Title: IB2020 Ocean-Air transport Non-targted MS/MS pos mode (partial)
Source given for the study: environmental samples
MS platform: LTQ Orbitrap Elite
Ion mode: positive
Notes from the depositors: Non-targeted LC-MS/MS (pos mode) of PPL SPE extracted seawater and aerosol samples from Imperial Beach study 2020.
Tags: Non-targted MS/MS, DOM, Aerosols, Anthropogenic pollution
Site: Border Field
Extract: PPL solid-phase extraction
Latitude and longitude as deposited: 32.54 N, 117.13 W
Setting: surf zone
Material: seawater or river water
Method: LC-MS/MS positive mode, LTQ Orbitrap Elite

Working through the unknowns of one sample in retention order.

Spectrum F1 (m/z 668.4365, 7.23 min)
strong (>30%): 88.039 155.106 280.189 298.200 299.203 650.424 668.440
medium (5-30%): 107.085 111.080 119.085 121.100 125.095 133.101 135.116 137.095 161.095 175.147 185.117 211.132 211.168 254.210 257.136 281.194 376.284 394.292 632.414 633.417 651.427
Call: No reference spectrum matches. Formula: undetermined. Precursor loses H2O to 650.424, 2 H2O to 632.414. Fragments with one fitting formula: 155.106 C9H15O2+, 137.095 C9H13O+, 121.100 C9H13+, 111.080 C7H11O+, 88.039 C3H6NO2+.

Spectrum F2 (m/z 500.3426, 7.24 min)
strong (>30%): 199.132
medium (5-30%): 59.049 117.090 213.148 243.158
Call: Tentative composition C23H50NO10+. This spectrum alone may not be enough to confirm it.

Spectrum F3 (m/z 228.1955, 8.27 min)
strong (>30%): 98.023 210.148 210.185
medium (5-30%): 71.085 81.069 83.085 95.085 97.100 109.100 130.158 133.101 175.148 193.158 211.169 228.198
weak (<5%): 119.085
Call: C13H26NO2+; most likely C13H25NO2 as [M+H]+. No structure assigned.

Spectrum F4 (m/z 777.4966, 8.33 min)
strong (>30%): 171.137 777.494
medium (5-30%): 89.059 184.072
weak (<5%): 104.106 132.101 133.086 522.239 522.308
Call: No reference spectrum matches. Formula: undetermined. Fragments with one fitting formula: 171.137 C10H19O2+, 104.106 C5H14NO+, 89.059 C4H9O2+. Commonly read as 89.059 (polyethylene glycol unit), though other structures fit.

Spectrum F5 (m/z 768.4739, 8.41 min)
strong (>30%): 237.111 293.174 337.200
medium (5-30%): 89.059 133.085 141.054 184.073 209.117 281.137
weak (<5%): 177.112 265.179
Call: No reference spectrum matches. Formula: undetermined. Fragments with one fitting formula: 141.054 C7H9O3+, 89.059 C4H9O2+.

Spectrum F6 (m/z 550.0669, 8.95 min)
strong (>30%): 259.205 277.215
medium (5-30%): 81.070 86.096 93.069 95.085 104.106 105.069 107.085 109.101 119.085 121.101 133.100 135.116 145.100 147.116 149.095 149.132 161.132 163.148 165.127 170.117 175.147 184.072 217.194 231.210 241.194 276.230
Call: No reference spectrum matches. Formula: undetermined. Fragments with one fitting formula: 170.117 C9H16NO2+, 161.132 C12H17+, 121.101 C9H13+, 104.106 C5H14NO+, 86.096 C5H12N+. Commonly read as 104.106 (choline), though other structures fit.

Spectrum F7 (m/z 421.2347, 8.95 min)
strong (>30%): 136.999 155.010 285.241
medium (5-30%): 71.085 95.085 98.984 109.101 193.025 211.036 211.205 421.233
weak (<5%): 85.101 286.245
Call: Probably LPG 14:0, C20H41O9P, as [M+H-2H2O]+.

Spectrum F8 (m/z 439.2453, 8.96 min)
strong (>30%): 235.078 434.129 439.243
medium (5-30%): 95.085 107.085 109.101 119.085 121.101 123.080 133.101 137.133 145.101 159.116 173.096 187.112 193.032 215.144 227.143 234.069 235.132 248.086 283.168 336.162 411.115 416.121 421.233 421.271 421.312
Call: Tentative composition C20H40O8P+. This ion alone may not settle the call.

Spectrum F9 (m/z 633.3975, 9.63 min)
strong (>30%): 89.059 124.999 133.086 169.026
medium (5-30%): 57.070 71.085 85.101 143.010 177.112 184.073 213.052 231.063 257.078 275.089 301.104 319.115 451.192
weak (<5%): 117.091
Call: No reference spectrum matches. Tentative formulas, best first: C34H58NaO9+ (score 0.13, explains 100%). Fragments with one fitting formula: 89.059 C4H9O2+, 85.101 C6H13+, 71.085 C5H11+, 57.070 C4H9+. Commonly read as 89.059 (polyethylene glycol unit), though other structures fit.

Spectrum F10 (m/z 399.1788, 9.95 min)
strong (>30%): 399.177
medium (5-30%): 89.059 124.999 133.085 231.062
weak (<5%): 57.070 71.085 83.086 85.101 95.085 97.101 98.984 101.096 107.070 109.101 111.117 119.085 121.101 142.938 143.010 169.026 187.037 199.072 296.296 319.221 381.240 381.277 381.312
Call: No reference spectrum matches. Formula: undetermined. Precursor loses SO3 to 319.221. Fragments with one fitting formula: 109.101 C8H13+, 89.059 C4H9O2+, 85.101 C6H13+, 71.085 C5H11+, 57.070 C4H9+. Commonly read as 89.059 (polyethylene glycol unit), though other structures fit.

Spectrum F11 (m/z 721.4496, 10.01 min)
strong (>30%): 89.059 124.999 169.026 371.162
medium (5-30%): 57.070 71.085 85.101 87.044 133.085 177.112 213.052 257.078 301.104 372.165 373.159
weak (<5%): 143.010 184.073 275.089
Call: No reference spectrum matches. Formula: undetermined. Fragments with one fitting formula: 89.059 C4H9O2+, 87.044 C4H7O2+, 85.101 C6H13+, 71.085 C5H11+, 57.070 C4H9+. Commonly read as 89.059 (polyethylene glycol unit), though other structures fit.

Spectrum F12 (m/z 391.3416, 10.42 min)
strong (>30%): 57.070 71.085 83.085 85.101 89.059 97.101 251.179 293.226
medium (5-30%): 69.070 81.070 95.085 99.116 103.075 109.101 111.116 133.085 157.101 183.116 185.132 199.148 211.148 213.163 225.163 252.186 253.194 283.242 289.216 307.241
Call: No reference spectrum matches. Tentative formulas, best first: C22H47O5+ (score 0.43, explains 72%). Fragments with one fitting formula: 97.101 C7H13+, 89.059 C4H9O2+, 85.101 C6H13+, 83.085 C6H11+, 71.085 C5H11+. Commonly read as 89.059 (polyethylene glycol unit), though other structures fit.

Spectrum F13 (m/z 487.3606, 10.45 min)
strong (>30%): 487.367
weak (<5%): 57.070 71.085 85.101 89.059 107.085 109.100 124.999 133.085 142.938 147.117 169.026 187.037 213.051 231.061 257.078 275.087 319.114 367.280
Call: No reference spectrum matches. Tentative formulas, best first: C25H52NaO7+ (score 0.60, explains 79%). Top candidate: [M+Na]+ of C25H52O7. Fragments with one fitting formula: 109.100 C8H13+, 89.059 C4H9O2+, 85.101 C6H13+, 71.085 C5H11+, 57.070 C4H9+. Commonly read as 89.059 (polyethylene glycol unit), though other structures fit.

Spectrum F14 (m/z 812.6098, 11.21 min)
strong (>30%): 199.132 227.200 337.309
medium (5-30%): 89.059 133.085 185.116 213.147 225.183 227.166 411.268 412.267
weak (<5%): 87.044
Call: Tentatively CCCCCCCCCCCC(=O)OCCOCCOCCOCCOCCOCCOCCOCCOCCOCCOC(=O)CCCCCCCCC or a related isomer (C42H82O13, [M+NH4]+). This scan alone may not settle the call.
Ranked candidates for C42H82O13 [M+NH4]+: CCCCCCCCCCCC(=O)OCCOCCOCCOCCOCCOCCOCCOCCOCCOCCOC(=O)CCCCCCCCC (0.56); other (0.44)

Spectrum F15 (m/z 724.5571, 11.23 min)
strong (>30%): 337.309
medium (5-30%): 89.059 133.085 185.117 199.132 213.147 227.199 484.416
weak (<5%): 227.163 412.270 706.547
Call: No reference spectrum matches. Formula: undetermined. Fragments with one fitting formula: 89.059 C4H9O2+.

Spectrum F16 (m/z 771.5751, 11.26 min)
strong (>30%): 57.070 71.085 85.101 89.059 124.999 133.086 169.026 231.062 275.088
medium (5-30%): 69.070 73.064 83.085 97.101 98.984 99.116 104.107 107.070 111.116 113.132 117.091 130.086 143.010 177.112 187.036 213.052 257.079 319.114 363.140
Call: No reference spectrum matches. Formula: undetermined. Fragments with one fitting formula: 99.116 C7H15+, 89.059 C4H9O2+, 85.101 C6H13+, 71.085 C5H11+, 57.070 C4H9+. Commonly read as 89.059 (polyethylene glycol unit), though other structures fit.

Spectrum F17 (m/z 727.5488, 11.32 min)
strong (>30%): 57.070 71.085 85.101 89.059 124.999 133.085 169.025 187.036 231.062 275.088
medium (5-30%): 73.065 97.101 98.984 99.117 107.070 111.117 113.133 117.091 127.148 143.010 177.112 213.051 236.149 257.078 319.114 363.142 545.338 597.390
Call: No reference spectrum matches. Tentative formulas, best first: C38H80O10P+ (score 0.25, explains 95%). Fragments with one fitting formula: 99.117 C7H15+, 89.059 C4H9O2+, 85.101 C6H13+, 71.085 C5H11+, 57.070 C4H9+. Commonly read as 89.059 (polyethylene glycol unit), though other structures fit.

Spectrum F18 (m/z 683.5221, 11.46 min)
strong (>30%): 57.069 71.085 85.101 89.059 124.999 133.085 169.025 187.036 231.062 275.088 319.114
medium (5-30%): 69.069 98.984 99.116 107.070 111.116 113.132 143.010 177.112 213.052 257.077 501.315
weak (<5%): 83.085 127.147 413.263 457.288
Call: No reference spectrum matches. Tentative formulas, best first: C36H76O9P+ (score 0.29, explains 100%). Fragments with one fitting formula: 107.070 C4H11O3+, 89.059 C4H9O2+, 85.101 C6H13+, 71.085 C5H11+, 57.069 C4H9+. Commonly read as 89.059 (polyethylene glycol unit), though other structures fit.

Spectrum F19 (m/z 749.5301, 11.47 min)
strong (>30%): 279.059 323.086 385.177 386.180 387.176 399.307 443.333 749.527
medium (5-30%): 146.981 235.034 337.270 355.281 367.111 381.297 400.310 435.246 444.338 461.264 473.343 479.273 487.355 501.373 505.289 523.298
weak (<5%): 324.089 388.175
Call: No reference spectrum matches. Tentative formulas, best first: C38H79NaO10P+ (score 0.19, explains 97%).
